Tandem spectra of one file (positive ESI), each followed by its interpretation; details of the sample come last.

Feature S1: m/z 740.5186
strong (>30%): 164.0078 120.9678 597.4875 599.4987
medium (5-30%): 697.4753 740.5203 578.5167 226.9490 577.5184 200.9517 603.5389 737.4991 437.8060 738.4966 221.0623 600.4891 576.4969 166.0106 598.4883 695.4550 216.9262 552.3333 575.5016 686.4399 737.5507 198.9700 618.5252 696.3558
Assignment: Ion C39H76NNaO8P+, likely [M+Na]+ of C39H76NO8P; structure open. Elutes at 13.2 min.

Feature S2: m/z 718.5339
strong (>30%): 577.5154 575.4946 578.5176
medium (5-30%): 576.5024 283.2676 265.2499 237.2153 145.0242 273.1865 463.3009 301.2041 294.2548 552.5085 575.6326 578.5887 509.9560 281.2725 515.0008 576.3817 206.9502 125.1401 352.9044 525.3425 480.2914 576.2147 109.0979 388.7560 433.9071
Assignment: Ion formula probably C39H77NO8P+. Elutes at 13.1 min.

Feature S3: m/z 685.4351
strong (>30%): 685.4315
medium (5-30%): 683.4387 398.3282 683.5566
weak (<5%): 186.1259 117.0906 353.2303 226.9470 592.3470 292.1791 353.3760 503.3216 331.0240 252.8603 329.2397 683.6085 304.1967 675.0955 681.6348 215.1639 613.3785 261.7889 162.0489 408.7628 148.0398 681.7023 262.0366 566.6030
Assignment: Composition C42H63NaO4P+; not identified further. Another ion of the same compound would help confirm this. Elutes at 13.1 min.

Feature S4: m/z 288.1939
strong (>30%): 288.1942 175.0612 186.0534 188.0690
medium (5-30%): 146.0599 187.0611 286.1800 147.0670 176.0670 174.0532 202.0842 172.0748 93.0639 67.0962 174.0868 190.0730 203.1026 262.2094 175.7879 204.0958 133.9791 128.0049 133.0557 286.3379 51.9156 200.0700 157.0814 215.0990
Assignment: Ion formula probably C18H26NO2+. Elutes at 13.0 min.

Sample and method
Source: Pseudomonas aeruginosa
Instrument: maXis
Study design: Demo dataset showing detection of Pseudomonas aeruginosa metabolites in a cystic fibrosis sputum sample. Sputum is compared with pure bacterial cultures of P. aeruginosa and S. aureus and a blank.
Material: bacterial culture
Project: Microbial Demo Data ASM 2017
MassIVE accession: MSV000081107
